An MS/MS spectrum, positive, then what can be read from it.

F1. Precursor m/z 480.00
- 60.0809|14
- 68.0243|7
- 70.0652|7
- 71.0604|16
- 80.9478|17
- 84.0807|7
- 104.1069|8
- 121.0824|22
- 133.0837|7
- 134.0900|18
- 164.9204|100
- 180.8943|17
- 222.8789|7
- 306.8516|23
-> Reads as inorganic or metal-containing ion. Estimated probability 0.80. RT = 92 s

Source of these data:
Source given for the study: Water
Study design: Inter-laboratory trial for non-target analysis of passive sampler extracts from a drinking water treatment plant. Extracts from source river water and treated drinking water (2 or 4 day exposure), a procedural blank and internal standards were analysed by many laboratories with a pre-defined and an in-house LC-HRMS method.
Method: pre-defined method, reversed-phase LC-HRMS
Material: river water passive sampler extract
Keywords: Network
